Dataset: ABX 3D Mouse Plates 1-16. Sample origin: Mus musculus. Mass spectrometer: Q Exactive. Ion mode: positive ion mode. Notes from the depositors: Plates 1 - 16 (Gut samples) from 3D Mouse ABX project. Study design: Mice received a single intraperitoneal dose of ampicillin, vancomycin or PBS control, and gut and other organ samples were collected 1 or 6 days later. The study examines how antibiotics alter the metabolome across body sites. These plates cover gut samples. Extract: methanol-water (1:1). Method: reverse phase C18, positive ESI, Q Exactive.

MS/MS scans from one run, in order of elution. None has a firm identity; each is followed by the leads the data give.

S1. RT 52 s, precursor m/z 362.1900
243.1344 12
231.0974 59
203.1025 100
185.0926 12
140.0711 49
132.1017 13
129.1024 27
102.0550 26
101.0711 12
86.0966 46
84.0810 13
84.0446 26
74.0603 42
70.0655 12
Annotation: Tentatively Thr-Glu-Ile, CCC(C)C(NC(=O)C(CCC(=O)O)NC(=O)C(N)C(C)O)C(=O)O or a related isomer (C15H27N3O7, [M+H]+). Likely class: Polypeptides.
Possible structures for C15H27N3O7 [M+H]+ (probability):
  Thr-Glu-Leu, CC(C)CC(NC(=O)C(CCC(=O)O)NC(=O)C(N)C(C)O)C(=O)O (25%)
  Thr-Glu-Ile, CCC(C)C(NC(=O)C(CCC(=O)O)NC(=O)C(N)C(C)O)C(=O)O (9%)
  something else (66%)
Fragment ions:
  m/z 243.1344 C11H19N2O4+
  m/z 231.0974 C9H15N2O5+
  m/z 203.1025 C8H15N2O4+
  m/z 185.0926 C8H13N2O3+
  m/z 140.0711 C7H10NO2+
  m/z 132.1017 C6H14NO2+
  m/z 129.1024 C6H13N2O+
  m/z 102.0550 C4H8NO2+
  m/z 101.0711 C4H9N2O+
  m/z 86.0966 C5H12N+
  m/z 84.0810 C5H10N+
  m/z 84.0446 C4H6NO+
  m/z 74.0603 C3H8NO+
  m/z 70.0655 C4H8N+

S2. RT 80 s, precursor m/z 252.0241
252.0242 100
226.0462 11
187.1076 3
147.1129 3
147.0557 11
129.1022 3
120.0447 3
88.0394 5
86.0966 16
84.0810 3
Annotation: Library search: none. No formula scored well. Fragments with one fitting formula: 88.0394 C3H6NO2+.

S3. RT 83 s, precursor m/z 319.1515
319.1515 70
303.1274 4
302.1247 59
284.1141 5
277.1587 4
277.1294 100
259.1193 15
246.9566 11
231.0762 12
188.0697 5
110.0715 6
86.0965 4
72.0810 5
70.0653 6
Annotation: Best ion formula, uncertain: C14H19N6O3+.
Fragment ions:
  m/z 319.1515 precursor
  m/z 302.1247 C14H16N5O3+
  m/z 284.1141 C14H14N5O2+
  m/z 277.1294 C13H17N4O3+
  m/z 259.1193 C13H15N4O2+
  m/z 231.0762 C12H11N2O3+
  m/z 110.0715 C5H8N3+
  m/z 86.0965 C5H12N+
  m/z 72.0810 C4H10N+
  m/z 70.0653 C4H8N+

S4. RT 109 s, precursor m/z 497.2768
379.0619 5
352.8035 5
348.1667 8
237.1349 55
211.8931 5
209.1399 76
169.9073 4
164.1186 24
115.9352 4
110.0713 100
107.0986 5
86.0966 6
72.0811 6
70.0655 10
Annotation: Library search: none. No formula scored well. Fragments with one fitting formula: 110.0713 C5H8N3+, 86.0966 C5H12N+, 72.0811 C4H10N+, 70.0655 C4H8N+. Often a marker: 110.0713 (histidine immonium); isomers are possible.

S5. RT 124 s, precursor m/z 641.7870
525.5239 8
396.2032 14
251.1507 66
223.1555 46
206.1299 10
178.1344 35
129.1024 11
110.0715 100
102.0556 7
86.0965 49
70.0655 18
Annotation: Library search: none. No formula scored well. Fragments with one fitting formula: 129.1024 C6H13N2O+, 110.0715 C5H8N3+, 102.0556 C4H8NO2+, 86.0965 C5H12N+, 70.0655 C4H8N+. Often a marker: 110.0715 (histidine immonium), 86.0965 (leucine or isoleucine immonium), 70.0655 (proline immonium); isomers are possible.

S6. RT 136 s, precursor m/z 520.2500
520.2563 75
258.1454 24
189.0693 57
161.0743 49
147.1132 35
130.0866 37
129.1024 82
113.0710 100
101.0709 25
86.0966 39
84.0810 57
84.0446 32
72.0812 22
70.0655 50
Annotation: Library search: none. No formula scored well. Fragments with one fitting formula: 147.1132 C6H15N2O2+, 130.0866 C6H12NO2+, 129.1024 C6H13N2O+, 113.0710 C5H9N2O+, 101.0709 C4H9N2O+, 86.0966 C5H12N+, 84.0810 C5H10N+, 84.0446 C4H6NO+, 72.0812 C4H10N+, 70.0655 C4H8N+. Often a marker: 86.0966 (leucine or isoleucine immonium), 84.0810 (lysine or pipecolate immonium), 84.0446 (glutamate or glutamine fragment); isomers are possible.

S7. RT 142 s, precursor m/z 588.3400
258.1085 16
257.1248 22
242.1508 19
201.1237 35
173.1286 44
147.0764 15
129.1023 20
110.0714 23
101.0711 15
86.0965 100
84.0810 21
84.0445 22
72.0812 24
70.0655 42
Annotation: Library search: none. Tentative formulas, best first: C30H46N5O7+ (100% of fragment height). Fragments with one fitting formula: 173.1286 C8H17N2O2+, 147.0764 C5H11N2O3+, 129.1023 C6H13N2O+, 110.0714 C5H8N3+, 101.0711 C4H9N2O+, 86.0965 C5H12N+, 84.0810 C5H10N+, 84.0445 C4H6NO+, 72.0812 C4H10N+, 70.0655 C4H8N+. Often a marker: 110.0714 (histidine immonium), 86.0965 (leucine or isoleucine immonium), 84.0810 (lysine or pipecolate immonium); isomers are possible.

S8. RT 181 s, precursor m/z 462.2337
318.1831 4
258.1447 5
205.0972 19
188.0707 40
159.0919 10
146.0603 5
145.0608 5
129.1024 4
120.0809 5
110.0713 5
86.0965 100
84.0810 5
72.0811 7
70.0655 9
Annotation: C22H32N5O6+; most likely C22H31N5O6 as [M+H]+. No structure assigned. Likely class: Polypeptides. This scan alone may not settle the call.
Fragment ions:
  m/z 258.1447 C11H20N3O4+
  m/z 205.0972 C11H13N2O2+
  m/z 188.0707 C11H10NO2+
  m/z 159.0919 C10H11N2+
  m/z 146.0603 C9H8NO+
  m/z 145.0608 C5H9N2O3+
  m/z 120.0809 C8H10N+
  m/z 110.0713 C5H8N3+
  m/z 86.0965 C5H12N+
  m/z 84.0810 C5H10N+
  m/z 72.0811 C4H10N+
  m/z 70.0655 C4H8N+
